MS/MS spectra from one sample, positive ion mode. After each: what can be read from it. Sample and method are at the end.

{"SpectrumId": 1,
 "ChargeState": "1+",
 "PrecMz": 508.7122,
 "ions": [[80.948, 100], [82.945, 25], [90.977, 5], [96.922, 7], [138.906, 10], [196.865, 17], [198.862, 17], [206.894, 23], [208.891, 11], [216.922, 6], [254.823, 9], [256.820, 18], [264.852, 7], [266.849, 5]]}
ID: Likely inorganic or metal-containing ion. Estimated probability 0.80. Eluted at 16 s.

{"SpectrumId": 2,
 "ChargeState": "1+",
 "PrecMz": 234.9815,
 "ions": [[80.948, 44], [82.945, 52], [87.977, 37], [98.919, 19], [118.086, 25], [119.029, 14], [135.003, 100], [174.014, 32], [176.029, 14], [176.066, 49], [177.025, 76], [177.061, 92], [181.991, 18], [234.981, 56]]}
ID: Not annotated. Eluted at 17 s.

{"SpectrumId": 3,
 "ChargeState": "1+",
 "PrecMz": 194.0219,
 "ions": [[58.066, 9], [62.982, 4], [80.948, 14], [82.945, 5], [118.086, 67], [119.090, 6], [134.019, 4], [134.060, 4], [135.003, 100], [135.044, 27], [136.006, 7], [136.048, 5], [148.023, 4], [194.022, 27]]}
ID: By mass alone: 58.066 C3H8N+. Eluted at 19 s.

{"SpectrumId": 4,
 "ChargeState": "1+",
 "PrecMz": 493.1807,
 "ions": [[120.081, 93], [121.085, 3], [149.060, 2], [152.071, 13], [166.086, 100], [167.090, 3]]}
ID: [M+Na]+ of C22H26N6O6; probably NC(Cc1cnc[nH]1)C(=O)NC(Cc1c[nH]c2ccccc12)C(=O)NC(CCC(=O)O)C(=O)O or a near isomer. Likely class: Polypeptides. Another ion of the same compound would help confirm this. Estimated probability 0.71. Eluted at 28 s.
Peaks:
  m/z 120.081 C8H10N+
  m/z 152.071 C8H10NO2+
  m/z 166.086 C9H12NO2+

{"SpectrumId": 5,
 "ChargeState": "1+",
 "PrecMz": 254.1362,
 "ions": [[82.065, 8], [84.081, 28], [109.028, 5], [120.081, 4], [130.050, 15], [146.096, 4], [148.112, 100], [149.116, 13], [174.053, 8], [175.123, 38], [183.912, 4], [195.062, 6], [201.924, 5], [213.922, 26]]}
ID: A weak lead: CAR 4:0, C11H21NO4, [M+Na]+. Another ion of the same compound would help confirm this. Estimated probability 0.64. Eluted at 35 s.
Peaks:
  m/z 82.065 C5H8N+ loss of C6H13NaO4
  m/z 84.081 C5H10N+ loss of C6H11NaO4
  m/z 109.028 C6H5O2+ loss of C5H16NNaO2
  m/z 120.081 C8H10N+ loss of C3H11NaO4
  m/z 130.050 C5H8NO3+ loss of C6H13NaO
  m/z 146.096 C10H12N+ loss of CH9NaO4
  m/z 148.112 C10H14N+ loss of CH7NaO4
  m/z 195.062 C8H12NaO4+ loss of C3H9N

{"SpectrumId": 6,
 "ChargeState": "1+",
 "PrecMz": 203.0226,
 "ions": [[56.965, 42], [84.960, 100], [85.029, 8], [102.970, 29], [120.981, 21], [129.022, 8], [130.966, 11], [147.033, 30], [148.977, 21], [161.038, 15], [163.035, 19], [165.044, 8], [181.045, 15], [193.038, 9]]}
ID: Reads as calcium adduct ion (CaC6H11O5+). Estimated probability 0.87. Eluted at 38 s.

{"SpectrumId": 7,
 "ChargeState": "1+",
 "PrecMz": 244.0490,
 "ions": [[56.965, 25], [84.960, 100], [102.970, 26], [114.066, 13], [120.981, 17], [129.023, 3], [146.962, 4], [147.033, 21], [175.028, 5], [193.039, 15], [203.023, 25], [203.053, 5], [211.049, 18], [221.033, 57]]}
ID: Reads as calcium adduct ion (CaC8H14NO5+). Estimated probability 0.68. Eluted at 39 s.

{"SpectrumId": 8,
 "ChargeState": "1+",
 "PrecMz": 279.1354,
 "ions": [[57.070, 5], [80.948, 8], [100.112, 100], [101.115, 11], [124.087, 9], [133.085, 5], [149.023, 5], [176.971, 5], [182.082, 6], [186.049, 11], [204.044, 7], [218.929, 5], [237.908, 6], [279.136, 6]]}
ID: By mass alone: 124.087 C6H10N3+, 100.112 C6H14N+. Eluted at 40 s.

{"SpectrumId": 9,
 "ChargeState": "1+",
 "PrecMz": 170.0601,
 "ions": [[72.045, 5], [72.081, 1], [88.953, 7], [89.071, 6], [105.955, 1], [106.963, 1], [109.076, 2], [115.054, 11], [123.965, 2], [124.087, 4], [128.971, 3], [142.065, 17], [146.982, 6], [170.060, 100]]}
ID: Tentatively Indoleacrylic acid, O=C(O)C=Cc1c[nH]c2ccccc12 or a related isomer (C11H9NO2, [M+H-H2O]+). Eluted at 44 s.

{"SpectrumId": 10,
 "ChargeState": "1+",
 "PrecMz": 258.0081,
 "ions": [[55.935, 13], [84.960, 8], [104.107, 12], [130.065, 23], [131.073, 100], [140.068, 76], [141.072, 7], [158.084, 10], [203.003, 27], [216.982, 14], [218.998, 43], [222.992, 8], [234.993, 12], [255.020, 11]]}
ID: Reads as iron adduct ion (FeC11H10N2O2+). Estimated probability 0.83. Eluted at 44 s.

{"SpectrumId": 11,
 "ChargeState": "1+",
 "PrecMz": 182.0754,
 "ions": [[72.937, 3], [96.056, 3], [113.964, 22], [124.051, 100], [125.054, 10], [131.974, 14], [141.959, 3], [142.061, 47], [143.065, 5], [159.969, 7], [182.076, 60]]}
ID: No confident match or formula. Eluted at 48 s.

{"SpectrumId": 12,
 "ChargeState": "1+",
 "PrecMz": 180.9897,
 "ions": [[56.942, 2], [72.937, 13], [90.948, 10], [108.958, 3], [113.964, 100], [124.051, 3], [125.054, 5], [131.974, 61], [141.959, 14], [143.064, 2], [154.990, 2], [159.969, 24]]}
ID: Likely inorganic or metal-containing ion. Estimated probability 0.80. Eluted at 51 s.

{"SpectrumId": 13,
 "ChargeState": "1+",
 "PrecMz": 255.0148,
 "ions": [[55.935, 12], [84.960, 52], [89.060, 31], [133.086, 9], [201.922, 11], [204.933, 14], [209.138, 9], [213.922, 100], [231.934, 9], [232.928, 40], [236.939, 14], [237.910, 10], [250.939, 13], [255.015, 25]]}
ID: Likely inorganic or metal-containing ion. Estimated probability 0.80. Eluted at 56 s.

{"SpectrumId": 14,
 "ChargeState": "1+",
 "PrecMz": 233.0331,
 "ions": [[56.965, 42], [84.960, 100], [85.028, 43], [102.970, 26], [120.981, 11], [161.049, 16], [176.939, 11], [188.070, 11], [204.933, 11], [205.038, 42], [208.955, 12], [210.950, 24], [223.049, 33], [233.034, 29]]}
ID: Precursor loses CO to 205.038. By mass alone: 85.028 C4H5O2+. Eluted at 65 s.

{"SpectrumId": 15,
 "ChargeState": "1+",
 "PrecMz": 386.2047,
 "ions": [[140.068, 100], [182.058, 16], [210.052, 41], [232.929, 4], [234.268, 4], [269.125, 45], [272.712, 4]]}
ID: Formula candidates: C19H29N3NaO4+ (score 0.11, explains 82%). Eluted at 69 s.

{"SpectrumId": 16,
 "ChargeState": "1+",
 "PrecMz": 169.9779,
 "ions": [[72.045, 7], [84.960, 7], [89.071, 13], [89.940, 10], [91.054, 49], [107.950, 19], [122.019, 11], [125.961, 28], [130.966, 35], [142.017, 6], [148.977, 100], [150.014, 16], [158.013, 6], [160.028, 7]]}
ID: Likely inorganic or metal-containing ion. Estimated probability 0.80. Eluted at 89 s.

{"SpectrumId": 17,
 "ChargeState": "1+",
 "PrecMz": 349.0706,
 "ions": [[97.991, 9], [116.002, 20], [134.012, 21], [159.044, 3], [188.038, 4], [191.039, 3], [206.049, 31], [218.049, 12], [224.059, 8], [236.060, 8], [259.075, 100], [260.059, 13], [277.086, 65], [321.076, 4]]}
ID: Reads as calcium adduct ion (CaC14H17N2O6+). Estimated probability 0.61. Eluted at 90 s.

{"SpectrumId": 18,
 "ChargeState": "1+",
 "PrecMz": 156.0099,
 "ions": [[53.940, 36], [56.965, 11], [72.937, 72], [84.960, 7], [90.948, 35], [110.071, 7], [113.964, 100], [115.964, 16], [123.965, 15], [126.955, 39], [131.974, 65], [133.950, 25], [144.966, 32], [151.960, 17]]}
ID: Likely inorganic or metal-containing ion. Estimated probability 0.80. Eluted at 155 s.

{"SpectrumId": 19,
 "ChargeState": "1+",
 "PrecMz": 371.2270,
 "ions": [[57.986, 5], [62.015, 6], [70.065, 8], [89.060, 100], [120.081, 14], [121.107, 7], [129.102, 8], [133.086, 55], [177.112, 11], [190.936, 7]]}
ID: Formula candidates: C16H35O9+ (score 0.32, explains 58%). By mass alone: 133.086 C6H13O3+, 129.102 C6H13N2O+, 120.081 C8H10N+, 89.060 C4H9O2+, 70.065 C4H8N+. Eluted at 206 s.

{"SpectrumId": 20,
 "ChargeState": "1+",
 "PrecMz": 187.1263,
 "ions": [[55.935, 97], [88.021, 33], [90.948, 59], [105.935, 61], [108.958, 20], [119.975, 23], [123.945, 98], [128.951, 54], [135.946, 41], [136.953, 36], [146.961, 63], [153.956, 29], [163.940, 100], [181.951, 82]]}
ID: Tentative composition C9H19N2S+. This spectrum alone may not be enough to confirm it. Some main peaks are unassigned, so the spectrum may be mixed. Eluted at 211 s.

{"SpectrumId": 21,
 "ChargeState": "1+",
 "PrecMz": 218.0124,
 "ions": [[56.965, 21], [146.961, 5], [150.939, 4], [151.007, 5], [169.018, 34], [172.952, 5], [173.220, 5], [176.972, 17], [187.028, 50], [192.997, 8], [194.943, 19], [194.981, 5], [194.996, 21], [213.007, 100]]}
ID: Likely metal adduct ion. Estimated probability 0.81. Eluted at 214 s.

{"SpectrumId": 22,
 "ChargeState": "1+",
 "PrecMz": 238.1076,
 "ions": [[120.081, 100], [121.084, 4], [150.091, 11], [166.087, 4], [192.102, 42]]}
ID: Ion C12H16NO4+, likely [M+H]+ of C12H15NO4; structure open. Likely class: Carboxylic acids and derivatives. Estimated probability 0.97. Eluted at 220 s.
Chance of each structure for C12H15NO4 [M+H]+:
  N-lactoyl-phenylalanine, CC(O)C(=O)NC(Cc1ccccc1)C(=O)O, p=0.21
  none of these, p=0.79
Peaks:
  m/z 120.081 C8H10N+ loss of C4H6O4
  m/z 150.091 C9H12NO+ loss of C3H4O3
  m/z 166.087 C9H12NO2+ loss of C3H4O2
  m/z 192.102 C11H14NO2+ loss of CH2O2

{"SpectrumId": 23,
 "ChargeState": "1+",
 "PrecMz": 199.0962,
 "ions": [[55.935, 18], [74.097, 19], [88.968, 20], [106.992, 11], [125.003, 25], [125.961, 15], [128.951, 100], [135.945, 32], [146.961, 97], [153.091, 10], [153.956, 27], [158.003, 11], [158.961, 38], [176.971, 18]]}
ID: Tentative composition C10H15O4+. Another ion of the same compound would help confirm this. Some main peaks are unassigned, so the spectrum may be mixed. Eluted at 232 s.

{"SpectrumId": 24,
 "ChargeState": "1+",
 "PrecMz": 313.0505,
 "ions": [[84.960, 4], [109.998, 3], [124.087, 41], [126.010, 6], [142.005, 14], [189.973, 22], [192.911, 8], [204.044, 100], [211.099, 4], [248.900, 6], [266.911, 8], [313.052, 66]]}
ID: Tentative composition C12H14ClN4O2S+. Eluted at 260 s.

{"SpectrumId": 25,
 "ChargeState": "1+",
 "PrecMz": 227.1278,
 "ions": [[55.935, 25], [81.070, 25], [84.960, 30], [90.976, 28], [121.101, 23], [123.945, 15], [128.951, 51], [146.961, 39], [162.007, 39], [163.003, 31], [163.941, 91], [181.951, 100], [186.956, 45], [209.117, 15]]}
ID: Precursor loses H2O to 209.117, C6H10O4 to 81.070. By mass alone: 121.101 C9H13+, 81.070 C6H9+. Eluted at 261 s.

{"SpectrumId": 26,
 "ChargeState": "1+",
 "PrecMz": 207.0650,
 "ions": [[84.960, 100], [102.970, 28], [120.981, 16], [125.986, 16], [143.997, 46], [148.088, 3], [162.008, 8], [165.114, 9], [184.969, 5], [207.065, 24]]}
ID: Reads as calcium adduct ion (CaC5H15N2O4+). Estimated probability 0.91. Eluted at 262 s.

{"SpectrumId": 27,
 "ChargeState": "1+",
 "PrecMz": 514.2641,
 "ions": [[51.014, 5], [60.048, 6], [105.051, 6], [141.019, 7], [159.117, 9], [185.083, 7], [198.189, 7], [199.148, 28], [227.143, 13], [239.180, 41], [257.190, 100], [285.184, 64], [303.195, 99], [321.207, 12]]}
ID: Formula candidates: C25H40NO10+ (score 0.85, explains 85%). Top candidate: [M+NH4]+ of C25H36O10. If C25H40NO10+: fragments: 321.207 C19H29O4+, 303.195 C19H27O3+, 285.184 C19H25O2+, 257.190 C18H25O+, 239.180 C18H23+, 227.143 C16H19O+, 199.148 C15H19+, 159.117 C12H15+, 141.019 C6H5O4+. Eluted at 272 s.

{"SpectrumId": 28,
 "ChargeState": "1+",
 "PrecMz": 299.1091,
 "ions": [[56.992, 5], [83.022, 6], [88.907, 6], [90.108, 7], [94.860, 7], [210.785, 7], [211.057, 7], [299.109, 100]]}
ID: Ion formula C12H20NaO7+; adduct and structure open. Another ion of the same compound would help confirm this. Eluted at 292 s.

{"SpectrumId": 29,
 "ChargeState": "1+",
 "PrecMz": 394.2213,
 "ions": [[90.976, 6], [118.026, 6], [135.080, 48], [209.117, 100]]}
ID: Likely Bisphenol A bis(2,3-dihydroxypropyl) ether, CC(C)(c1ccc(OCC(O)CO)cc1)c1ccc(OCC(O)CO)cc1 (C21H28O6, [M+NH4]+). Likely class: Benzene and substituted derivatives. Estimated probability 0.89. Eluted at 297 s.
Chance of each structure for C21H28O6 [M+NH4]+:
  Bisphenol A bis(2,3-dihydroxypropyl) ether, CC(C)(c1ccc(OCC(O)CO)cc1)c1ccc(OCC(O)CO)cc1, p=0.89
  none of these, p=0.11
Peaks:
  m/z 135.080 C9H11O+
  m/z 209.117 C12H17O3+ (piece *C(C)(C)c1ccc(OCC(O)CO)cc1)

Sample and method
Species: Homo sapiens
MS platform: Q Exactive
Method: Kinetex 1.3 um C18
Material: serum (NIST SRM 1950)
Extract: 80% ethanol
Dose: dilution factor 1
Data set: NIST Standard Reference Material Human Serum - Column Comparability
